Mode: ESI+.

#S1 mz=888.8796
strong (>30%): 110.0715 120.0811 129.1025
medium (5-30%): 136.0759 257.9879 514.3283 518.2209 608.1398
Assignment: Small ions: 136.0759 C8H10NO+, 129.1025 C6H13N2O+, 120.0811 C8H10N+, 110.0715 C5H8N3+. The spectrum may be mixed. RT = 15.7 min Collision energy 50.

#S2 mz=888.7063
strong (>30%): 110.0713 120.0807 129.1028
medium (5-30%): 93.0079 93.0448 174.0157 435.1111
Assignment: Small ions: 120.0807 C8H10N+, 110.0713 C5H8N3+, 93.0448 C5H5N2+. The spectrum may be mixed. RT = 15.8 min Collision energy 50.

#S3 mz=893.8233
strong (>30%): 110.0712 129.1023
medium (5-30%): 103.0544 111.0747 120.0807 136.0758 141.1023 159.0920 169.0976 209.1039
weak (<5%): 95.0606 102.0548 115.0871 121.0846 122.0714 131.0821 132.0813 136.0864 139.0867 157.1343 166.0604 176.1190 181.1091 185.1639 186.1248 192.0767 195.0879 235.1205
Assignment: Small ions: 141.1023 C7H13N2O+, 136.0758 C8H10NO+, 129.1023 C6H13N2O+, 120.0807 C8H10N+, 110.0712 C5H8N3+, 103.0544 C8H7+. RT = 15.8 min Collision energy 50.

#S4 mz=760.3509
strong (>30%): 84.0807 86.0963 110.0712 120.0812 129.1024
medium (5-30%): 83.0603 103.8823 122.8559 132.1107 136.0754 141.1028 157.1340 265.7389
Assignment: Small ions: 136.0754 C8H10NO+, 129.1024 C6H13N2O+, 110.0712 C5H8N3+, 86.0963 C5H12N+, 84.0807 C5H10N+, 83.0603 C4H7N2+. RT = 15.7 min Collision energy 50.

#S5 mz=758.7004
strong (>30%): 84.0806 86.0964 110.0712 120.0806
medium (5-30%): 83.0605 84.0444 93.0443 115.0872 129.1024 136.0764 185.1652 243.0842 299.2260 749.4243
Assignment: Small ions: 129.1024 C6H13N2O+, 120.0806 C8H10N+, 110.0712 C5H8N3+, 93.0443 C5H5N2+, 86.0964 C5H12N+, 84.0806 C5H10N+, 84.0444 C4H6NO+, 83.0605 C4H7N2+. The spectrum may be mixed. RT = 15.6 min Collision energy 50.

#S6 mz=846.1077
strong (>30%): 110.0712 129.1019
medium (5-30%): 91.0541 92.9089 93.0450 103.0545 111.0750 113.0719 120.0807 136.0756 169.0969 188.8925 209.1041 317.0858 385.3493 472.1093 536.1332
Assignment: Small ions: 169.0969 C8H13N2O2+, 136.0756 C8H10NO+, 129.1019 C6H13N2O+, 120.0807 C8H10N+, 110.0712 C5H8N3+, 103.0545 C8H7+, 93.0450 C5H5N2+, 91.0541 C7H7+. The spectrum may be mixed. RT = 15.6 min Collision energy 50.

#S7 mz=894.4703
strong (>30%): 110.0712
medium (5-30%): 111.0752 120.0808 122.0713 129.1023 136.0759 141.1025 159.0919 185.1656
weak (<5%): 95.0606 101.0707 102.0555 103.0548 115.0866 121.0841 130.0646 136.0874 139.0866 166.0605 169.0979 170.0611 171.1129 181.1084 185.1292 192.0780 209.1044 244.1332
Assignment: Small ions: 159.0919 C10H11N2+, 141.1025 C7H13N2O+, 136.0759 C8H10NO+, 129.1023 C6H13N2O+, 122.0713 C6H8N3+, 120.0808 C8H10N+, 110.0712 C5H8N3+. RT = 15.8 min Collision energy 50.

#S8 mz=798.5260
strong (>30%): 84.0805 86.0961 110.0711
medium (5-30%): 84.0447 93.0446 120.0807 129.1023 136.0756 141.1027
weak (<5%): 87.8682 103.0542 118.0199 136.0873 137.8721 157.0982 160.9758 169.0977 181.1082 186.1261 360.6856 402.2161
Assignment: Small ions: 136.0756 C8H10NO+, 129.1023 C6H13N2O+, 120.0807 C8H10N+, 110.0711 C5H8N3+, 93.0446 C5H5N2+, 86.0961 C5H12N+, 84.0805 C5H10N+, 84.0447 C4H6NO+. The spectrum may be mixed. RT = 15.6 min Collision energy 50.

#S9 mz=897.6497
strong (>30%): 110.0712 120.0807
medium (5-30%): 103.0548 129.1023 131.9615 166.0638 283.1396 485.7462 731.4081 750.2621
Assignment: Small ions: 129.1023 C6H13N2O+, 120.0807 C8H10N+, 110.0712 C5H8N3+. RT = 15.8 min Collision energy 50.

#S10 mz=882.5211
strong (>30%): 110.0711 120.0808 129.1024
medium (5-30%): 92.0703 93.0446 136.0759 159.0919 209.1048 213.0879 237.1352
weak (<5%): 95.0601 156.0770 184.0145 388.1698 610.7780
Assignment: Small ions: 159.0919 C10H11N2+, 136.0759 C8H10NO+, 129.1024 C6H13N2O+, 120.0808 C8H10N+, 110.0711 C5H8N3+, 93.0446 C5H5N2+, 92.0703 C3H10NO2+. RT = 15.8 min Collision energy 50.

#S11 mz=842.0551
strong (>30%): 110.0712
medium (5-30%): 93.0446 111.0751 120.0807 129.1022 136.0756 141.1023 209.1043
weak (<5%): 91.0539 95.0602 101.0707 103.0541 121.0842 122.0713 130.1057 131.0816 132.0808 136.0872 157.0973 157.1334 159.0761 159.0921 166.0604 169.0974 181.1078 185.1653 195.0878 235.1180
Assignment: Small ions: 141.1023 C7H13N2O+, 136.0756 C8H10NO+, 129.1022 C6H13N2O+, 120.0807 C8H10N+, 110.0712 C5H8N3+, 93.0446 C5H5N2+. The spectrum may be mixed. RT = 15.7 min Collision energy 50.

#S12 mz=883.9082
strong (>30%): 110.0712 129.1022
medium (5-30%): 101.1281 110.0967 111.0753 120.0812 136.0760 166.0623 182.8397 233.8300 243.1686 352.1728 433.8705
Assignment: Small ions: 129.1022 C6H13N2O+, 110.0967 C7H12N+, 110.0712 C5H8N3+. RT = 15.8 min Collision energy 50.

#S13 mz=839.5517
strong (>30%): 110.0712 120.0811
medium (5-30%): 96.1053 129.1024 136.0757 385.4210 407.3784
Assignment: Small ions: 136.0757 C8H10NO+, 129.1024 C6H13N2O+, 120.0811 C8H10N+, 110.0712 C5H8N3+. RT = 15.6 min Collision energy 50.

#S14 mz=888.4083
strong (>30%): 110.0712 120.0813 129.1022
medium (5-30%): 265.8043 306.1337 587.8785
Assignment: Small ions: 129.1022 C6H13N2O+, 110.0712 C5H8N3+. The spectrum may be mixed. RT = 15.6 min Collision energy 50.

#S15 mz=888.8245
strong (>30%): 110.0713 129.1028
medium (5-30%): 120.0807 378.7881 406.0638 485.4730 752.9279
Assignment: Small ions: 120.0807 C8H10N+, 110.0713 C5H8N3+. The spectrum may be mixed. RT = 15.8 min Collision energy 50.

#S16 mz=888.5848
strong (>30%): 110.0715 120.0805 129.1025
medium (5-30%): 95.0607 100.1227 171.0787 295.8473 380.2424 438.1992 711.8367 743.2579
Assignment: Small ions: 129.1025 C6H13N2O+, 120.0805 C8H10N+, 110.0715 C5H8N3+, 95.0607 C5H7N2+. The spectrum may be mixed. RT = 15.7 min Collision energy 50.

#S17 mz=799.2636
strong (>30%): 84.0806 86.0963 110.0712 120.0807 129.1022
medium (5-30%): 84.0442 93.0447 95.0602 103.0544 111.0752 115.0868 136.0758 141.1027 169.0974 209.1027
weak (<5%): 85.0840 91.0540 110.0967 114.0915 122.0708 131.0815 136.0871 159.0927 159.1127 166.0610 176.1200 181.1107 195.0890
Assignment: Small ions: 169.0974 C8H13N2O2+, 136.0758 C8H10NO+, 129.1022 C6H13N2O+, 120.0807 C8H10N+, 115.0868 C5H11N2O+, 110.0712 C5H8N3+, 103.0544 C8H7+, 95.0602 C5H7N2+, 93.0447 C5H5N2+, 86.0963 C5H12N+, 84.0806 C5H10N+, 84.0442 C4H6NO+. The spectrum may be mixed. RT = 15.5 min Collision energy 50.

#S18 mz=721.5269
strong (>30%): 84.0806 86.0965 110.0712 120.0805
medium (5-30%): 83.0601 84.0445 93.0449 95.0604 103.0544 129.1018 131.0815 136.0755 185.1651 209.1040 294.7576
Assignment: Small ions: 136.0755 C8H10NO+, 131.0815 C5H11N2O2+, 129.1018 C6H13N2O+, 120.0805 C8H10N+, 110.0712 C5H8N3+, 103.0544 C8H7+, 95.0604 C5H7N2+, 93.0449 C5H5N2+, 86.0965 C5H12N+, 84.0806 C5H10N+, 84.0445 C4H6NO+, 83.0601 C4H7N2+. RT = 15.7 min Collision energy 50.

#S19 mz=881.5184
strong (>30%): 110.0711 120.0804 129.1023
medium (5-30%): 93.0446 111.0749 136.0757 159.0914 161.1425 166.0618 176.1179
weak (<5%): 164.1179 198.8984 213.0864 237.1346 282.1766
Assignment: Small ions: 159.0914 C10H11N2+, 136.0757 C8H10NO+, 129.1023 C6H13N2O+, 120.0804 C8H10N+, 110.0711 C5H8N3+, 93.0446 C5H5N2+. RT = 15.8 min Collision energy 50.

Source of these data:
Organism or sample type: Homo sapiens (uninfected)
Acquired on: Thermo Orbitrap Exploris 240
Material: red blood cells
Dose: 41 µM
Health: uninfected
Time: 12 h
Run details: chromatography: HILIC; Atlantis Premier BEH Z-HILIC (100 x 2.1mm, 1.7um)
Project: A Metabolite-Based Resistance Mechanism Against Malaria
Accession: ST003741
